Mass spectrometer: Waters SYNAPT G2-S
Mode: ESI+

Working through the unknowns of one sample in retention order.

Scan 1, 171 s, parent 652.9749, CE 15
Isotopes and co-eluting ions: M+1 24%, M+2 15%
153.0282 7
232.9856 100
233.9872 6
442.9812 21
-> Likely inorganic or metal-containing ion.

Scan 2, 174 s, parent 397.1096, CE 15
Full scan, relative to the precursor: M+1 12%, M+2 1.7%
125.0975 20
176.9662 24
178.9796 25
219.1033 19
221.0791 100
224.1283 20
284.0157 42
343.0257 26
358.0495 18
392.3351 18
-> Mass differences fit C6H8O6 to 221.0791. Small ions: 125.0975 C8H13O+.

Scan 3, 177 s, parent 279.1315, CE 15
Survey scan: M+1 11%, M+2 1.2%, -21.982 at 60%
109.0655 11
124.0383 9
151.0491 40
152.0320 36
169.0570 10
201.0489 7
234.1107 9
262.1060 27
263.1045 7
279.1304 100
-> Best ion formula, uncertain: C12H20N2NaO4+. Class: Carboxylic acids and derivatives.
Annotated peaks: m/z 109.0655 C7H9O+ | m/z 152.0320 C5H7NNaO3+ | m/z 234.1107 C11H17NNaO3+ | m/z 262.1060 C12H17NNaO4+ | m/z 279.1304 C12H20N2NaO4+ precursor

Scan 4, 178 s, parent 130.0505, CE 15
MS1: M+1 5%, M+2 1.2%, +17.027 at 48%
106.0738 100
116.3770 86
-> Best ion formula, uncertain: C5H8NO3+. Possibly formed in the source. Some main peaks are unassigned, so the spectrum may be mixed.

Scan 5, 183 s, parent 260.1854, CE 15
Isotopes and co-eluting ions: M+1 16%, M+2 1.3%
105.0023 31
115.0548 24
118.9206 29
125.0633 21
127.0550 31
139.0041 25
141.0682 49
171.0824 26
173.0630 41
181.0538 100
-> No confident match or formula.

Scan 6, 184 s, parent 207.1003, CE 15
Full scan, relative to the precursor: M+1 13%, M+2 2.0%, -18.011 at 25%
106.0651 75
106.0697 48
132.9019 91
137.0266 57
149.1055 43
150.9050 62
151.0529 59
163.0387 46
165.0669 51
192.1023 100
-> Best ion formula, uncertain: C12H15O3+. The call may need more than this one scan. Some main peaks are unassigned, so the spectrum may be mixed.

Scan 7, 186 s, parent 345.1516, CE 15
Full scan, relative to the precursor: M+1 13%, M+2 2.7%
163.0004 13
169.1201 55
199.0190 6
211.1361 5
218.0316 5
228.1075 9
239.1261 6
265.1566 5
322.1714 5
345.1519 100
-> Best ion formula, uncertain: C14H26NaO8+. A better scan would help confirm this.
Annotated peaks: m/z 169.1201 C8H18NaO2+ | m/z 345.1519 C14H26NaO8+ precursor

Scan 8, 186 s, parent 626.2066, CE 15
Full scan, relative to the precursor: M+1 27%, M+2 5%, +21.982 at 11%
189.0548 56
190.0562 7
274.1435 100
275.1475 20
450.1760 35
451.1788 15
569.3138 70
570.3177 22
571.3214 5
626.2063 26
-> C28H36NO15+; most likely C28H35NO15 as [M+H]+. No structure assigned. A better scan would help confirm this.
Annotated peaks: m/z 189.0548 C11H9O3+ | m/z 274.1435 C16H20NO3+ | m/z 450.1760 C22H28NO9+ | m/z 626.2063 C28H36NO15+ precursor

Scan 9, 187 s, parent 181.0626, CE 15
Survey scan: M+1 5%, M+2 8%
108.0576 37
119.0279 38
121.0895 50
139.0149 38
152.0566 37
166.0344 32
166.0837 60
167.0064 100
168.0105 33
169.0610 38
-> Mass differences fit C3H6 to 139.0149.

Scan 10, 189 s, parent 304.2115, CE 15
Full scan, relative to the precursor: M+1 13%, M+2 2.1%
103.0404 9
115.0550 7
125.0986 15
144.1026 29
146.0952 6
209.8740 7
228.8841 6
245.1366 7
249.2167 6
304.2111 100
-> Best ion formula, uncertain: C15H30NO5+. A better scan would help confirm this.

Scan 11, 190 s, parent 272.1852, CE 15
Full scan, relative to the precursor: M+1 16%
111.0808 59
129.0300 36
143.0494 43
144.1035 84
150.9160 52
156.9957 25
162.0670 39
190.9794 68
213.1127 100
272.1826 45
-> Best ion formula, uncertain: C14H26NO4+. Some main peaks are unassigned, so the spectrum may be mixed.

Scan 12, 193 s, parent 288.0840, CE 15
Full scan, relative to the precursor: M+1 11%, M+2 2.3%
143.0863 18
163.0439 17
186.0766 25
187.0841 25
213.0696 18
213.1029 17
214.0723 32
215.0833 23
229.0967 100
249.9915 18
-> Unassigned.

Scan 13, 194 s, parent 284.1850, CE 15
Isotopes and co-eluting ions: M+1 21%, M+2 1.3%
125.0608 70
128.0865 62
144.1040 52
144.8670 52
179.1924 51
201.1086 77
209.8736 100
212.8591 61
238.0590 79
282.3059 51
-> Best ion formula, uncertain: C15H26NO4+. A better scan would help confirm this. Some main peaks are unassigned, so the spectrum may be mixed.

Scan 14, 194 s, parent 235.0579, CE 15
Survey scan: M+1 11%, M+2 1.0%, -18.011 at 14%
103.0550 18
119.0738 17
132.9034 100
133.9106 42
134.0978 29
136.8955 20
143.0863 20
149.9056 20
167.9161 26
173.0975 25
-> Small ions: 103.0550 C8H7+.

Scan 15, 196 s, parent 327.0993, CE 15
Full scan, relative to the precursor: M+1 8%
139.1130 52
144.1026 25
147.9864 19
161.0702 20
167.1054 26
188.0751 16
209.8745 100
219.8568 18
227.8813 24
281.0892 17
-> Small ions: 139.1130 C9H15O+.
